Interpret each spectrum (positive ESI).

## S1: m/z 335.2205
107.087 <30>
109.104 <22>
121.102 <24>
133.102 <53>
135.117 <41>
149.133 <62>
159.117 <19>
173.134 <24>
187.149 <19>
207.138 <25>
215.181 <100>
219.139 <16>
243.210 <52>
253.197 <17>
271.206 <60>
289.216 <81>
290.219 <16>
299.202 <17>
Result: Tentative composition C18H32NaO4+. This scan alone may not settle the call. RT 307 s.

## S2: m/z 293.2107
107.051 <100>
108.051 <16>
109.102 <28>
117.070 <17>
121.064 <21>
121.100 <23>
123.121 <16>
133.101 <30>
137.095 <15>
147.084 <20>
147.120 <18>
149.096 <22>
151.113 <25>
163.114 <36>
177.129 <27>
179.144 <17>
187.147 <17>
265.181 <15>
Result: Ion formula C18H29O3+; adduct and structure open. RT 308 s.

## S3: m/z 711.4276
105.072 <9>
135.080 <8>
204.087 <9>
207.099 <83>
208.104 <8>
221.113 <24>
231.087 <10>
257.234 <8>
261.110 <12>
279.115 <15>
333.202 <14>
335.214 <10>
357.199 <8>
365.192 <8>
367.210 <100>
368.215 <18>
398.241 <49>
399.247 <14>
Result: Tentative composition C36H64NaO12+. Another ion of the same compound would help confirm this. (p = 0.79). RT 318 s.
Peak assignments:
- 135.080 = C9H11O+
- 207.099 = C10H16NaO3+
- 231.087 = C10H15O6+
- 261.110 = C13H18NaO4+

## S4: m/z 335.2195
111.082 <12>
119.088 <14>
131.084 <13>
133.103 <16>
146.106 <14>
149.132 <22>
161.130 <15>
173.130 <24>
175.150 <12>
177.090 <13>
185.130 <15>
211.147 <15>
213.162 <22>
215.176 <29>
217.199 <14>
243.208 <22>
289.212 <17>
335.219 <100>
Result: Tentative composition C18H32NaO4+. This scan alone may not settle the call. (p = 0.79). RT 325 s.
Peak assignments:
- 111.082 = C7H11O+
- 149.132 = C11H17+
- 177.090 = C11H13O2+
- 335.219 = C18H32NaO4+ (precursor)

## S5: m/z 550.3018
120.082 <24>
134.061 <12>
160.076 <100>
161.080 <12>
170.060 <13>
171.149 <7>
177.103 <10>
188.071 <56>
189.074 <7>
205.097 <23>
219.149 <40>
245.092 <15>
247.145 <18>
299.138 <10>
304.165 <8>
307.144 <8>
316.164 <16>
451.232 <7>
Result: Likely formula C30H39N5O5 ([M+H]+, ion C30H40N5O5+). (p = 0.81). RT 347 s.
Peak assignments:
- 134.061 = C8H8NO+
- 160.076 = C10H10NO+
- 170.060 = C11H8NO+
- 171.149 = C9H19N2O+
- 177.103 = C10H13N2O+
- 188.071 = C11H10NO2+
- 205.097 = C11H13N2O2+
- 219.149 = C13H19N2O+
- 245.092 = C13H13N2O3+
- 247.145 = C14H19N2O2+
- 304.165 = C16H22N3O3+
- 307.144 = C19H19N2O2+
- 316.164 = C17H22N3O3+

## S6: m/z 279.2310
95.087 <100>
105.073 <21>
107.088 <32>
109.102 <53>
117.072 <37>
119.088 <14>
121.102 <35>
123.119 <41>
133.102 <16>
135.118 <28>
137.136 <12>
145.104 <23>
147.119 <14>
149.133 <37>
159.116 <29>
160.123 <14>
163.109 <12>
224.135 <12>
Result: Ion formula C18H31O2+; adduct and structure open. Some main peaks are unassigned, so the spectrum may be mixed. RT 356 s.

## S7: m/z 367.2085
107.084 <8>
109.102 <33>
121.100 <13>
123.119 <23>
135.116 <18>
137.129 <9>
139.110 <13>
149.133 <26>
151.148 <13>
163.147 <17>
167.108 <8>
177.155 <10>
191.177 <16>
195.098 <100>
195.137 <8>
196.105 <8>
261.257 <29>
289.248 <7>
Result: Ion formula C18H32NaO6+; adduct and structure open. RT 357 s.

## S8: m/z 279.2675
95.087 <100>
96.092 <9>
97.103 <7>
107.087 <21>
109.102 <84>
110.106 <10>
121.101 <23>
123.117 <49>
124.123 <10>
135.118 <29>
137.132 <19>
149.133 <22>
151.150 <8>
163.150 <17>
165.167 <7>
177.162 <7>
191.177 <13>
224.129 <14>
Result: Likely formula C19H34O ([M+H]+, ion C19H35O+). (p = 0.91). RT 358 s.
Peak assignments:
- 109.102 = C8H13+
- 121.101 = C9H13+
- 123.117 = C9H15+
- 137.132 = C10H17+
- 149.133 = C11H17+
Structure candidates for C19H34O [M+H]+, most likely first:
- C=C1CCC2C(C)(C)CCCC2(C)C1CCC(C)CO (7%)
- 2,6,10,14-tetramethylpentadeca-5,9,13-trien-1-ol, CC(C)=CCCC(C)=CCCC(C)=CCCC(C)CO (3%)
- other (90%)

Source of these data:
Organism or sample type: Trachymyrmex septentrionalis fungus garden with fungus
Acquired on: maXis
Extract: dichloromethane-methanol 2:1
Material: fungus garden
Method: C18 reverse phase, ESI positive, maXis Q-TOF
Strain: JKS1884
Project: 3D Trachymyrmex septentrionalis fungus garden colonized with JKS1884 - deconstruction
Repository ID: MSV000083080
